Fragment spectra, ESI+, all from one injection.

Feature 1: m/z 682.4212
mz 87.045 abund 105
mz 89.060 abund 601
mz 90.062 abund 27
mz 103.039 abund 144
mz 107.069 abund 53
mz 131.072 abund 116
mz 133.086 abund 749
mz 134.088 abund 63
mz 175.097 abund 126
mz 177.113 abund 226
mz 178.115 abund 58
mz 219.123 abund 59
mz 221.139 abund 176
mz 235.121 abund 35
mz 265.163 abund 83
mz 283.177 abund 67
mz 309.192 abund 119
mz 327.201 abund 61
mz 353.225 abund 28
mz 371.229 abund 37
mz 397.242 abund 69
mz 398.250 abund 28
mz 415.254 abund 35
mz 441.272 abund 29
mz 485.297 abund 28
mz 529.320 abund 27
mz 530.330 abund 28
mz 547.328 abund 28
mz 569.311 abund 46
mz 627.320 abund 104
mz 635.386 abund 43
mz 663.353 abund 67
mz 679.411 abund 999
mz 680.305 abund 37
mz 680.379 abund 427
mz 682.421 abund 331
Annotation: Likely formula C29H60O16 ([M+NH4]+, ion C29H64NO16+). Retention time: 190 s.
Candidates for C29H60O16 [M+NH4]+, with the chance of each: OCCOCCOCCOCCOCCOCCOCCOCCOCCOCCOCCOCCOCCOCCOCO (in silico): 0.09; OCCOCCOCCOCCOCCOCCOCCOCCOCCOCCOCCOCCOCCOCC(O)CO (in silico): 0.04; COC(O)COCCOCCOCCOCCOCCOCCOCCOCCOCCOCCOCCOCCOCCO: 0.03; none of these: 0.84

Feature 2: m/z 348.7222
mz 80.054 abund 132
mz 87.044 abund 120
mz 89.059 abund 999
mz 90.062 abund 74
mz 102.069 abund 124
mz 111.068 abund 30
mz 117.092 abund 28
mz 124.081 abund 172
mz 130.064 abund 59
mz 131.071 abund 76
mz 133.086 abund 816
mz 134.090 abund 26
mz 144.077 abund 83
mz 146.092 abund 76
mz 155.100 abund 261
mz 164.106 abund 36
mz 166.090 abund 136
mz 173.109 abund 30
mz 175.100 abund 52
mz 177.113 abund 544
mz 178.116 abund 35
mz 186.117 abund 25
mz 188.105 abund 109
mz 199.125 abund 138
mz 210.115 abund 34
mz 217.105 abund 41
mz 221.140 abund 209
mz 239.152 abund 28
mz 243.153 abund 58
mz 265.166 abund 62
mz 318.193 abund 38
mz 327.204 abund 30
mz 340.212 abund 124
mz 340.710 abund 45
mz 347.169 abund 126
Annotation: Small ions: 133.086 C6H13O3+, 89.059 C4H9O2+, 87.044 C4H7O2+. Often a marker: 133.086 (polyethylene glycol unit), 89.059 (polyethylene glycol unit); isomers are possible. Retention time: 191 s.

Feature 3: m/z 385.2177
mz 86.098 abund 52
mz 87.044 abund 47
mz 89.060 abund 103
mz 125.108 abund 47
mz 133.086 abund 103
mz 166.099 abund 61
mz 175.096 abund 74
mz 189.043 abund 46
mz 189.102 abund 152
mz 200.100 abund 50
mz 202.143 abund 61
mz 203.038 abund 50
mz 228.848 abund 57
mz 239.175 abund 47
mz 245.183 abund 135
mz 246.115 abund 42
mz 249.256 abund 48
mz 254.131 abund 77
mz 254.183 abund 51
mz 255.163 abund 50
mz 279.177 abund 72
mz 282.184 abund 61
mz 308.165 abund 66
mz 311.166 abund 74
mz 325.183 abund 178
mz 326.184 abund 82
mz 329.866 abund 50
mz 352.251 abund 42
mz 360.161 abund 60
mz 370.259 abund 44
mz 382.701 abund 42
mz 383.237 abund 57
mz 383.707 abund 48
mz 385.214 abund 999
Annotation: Small ions: 89.060 C4H9O2+, 87.044 C4H7O2+. Often a marker: 89.060 (polyethylene glycol unit); isomers are possible. Retention time: 194 s.

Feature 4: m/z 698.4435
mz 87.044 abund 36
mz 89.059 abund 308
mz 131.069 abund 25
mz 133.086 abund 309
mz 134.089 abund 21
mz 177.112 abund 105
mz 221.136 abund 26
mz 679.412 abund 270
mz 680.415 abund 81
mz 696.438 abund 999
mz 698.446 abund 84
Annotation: [M+NH4]+ of C30H62O16, probably HO-PEG15-OH, OCCOCCOCCOCCOCCOCCOCCOCCOCCOCCOCCOCCOCCOCCOCCO. What was isolated is the M+2 isotope of that ion. Retention time: 192 s.

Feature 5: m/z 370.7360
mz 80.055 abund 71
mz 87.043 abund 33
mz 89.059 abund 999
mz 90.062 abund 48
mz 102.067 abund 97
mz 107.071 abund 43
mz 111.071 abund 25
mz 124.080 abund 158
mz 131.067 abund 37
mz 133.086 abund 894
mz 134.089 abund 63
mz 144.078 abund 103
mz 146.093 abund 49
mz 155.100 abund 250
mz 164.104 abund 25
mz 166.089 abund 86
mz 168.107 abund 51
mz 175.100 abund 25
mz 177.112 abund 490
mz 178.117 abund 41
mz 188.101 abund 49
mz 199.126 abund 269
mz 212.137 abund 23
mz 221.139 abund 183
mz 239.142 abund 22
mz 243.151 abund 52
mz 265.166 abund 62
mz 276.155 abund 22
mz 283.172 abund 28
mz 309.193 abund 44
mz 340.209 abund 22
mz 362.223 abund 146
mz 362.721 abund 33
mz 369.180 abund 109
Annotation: Small ions: 133.086 C6H13O3+, 89.059 C4H9O2+. Often a marker: 133.086 (polyethylene glycol unit), 89.059 (polyethylene glycol unit); isomers are possible. Retention time: 194 s.

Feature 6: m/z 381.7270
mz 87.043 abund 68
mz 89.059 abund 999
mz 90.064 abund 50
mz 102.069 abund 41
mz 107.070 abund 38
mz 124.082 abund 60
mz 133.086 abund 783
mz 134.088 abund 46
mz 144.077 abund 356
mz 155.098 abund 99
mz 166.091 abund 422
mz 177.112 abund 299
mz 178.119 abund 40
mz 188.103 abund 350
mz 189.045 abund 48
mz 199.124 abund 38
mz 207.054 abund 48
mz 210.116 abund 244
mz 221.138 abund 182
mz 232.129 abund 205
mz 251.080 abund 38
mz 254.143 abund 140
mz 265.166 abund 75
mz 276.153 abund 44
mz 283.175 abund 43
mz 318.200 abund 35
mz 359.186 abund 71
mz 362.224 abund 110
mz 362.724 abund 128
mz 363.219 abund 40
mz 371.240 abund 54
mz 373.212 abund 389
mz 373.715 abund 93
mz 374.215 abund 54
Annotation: Small ions: 133.086 C6H13O3+, 89.059 C4H9O2+. Often a marker: 133.086 (polyethylene glycol unit), 89.059 (polyethylene glycol unit); isomers are possible. Retention time: 195 s.

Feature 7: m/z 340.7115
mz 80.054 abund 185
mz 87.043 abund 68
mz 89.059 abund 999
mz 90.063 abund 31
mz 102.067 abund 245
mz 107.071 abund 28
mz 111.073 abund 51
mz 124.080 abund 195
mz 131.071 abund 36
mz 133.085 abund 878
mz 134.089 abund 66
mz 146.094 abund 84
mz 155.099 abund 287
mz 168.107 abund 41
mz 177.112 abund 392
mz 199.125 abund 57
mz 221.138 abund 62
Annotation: Small ions: 133.085 C6H13O3+, 89.059 C4H9O2+, 87.043 C4H7O2+. Often a marker: 133.085 (polyethylene glycol unit), 89.059 (polyethylene glycol unit); isomers are possible. Retention time: 191 s.

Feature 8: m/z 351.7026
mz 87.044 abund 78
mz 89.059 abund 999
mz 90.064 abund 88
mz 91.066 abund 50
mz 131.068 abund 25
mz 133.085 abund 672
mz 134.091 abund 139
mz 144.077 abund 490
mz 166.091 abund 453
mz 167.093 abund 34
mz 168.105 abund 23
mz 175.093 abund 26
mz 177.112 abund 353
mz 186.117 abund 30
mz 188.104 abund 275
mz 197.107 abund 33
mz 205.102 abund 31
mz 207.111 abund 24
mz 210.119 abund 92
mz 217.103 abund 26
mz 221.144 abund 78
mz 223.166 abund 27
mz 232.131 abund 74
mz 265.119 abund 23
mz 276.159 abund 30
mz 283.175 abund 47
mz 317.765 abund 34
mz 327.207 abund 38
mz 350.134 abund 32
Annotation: Small ions: 133.085 C6H13O3+, 89.059 C4H9O2+, 87.044 C4H7O2+. Often a marker: 133.085 (polyethylene glycol unit), 89.059 (polyethylene glycol unit); isomers are possible. Retention time: 192 s.

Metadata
Source: Homo sapiens
MS platform: maXis impact HD
Run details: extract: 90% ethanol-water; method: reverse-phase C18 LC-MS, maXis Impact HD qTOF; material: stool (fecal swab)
Data set: American Gut Phase 1 - Metabolomics
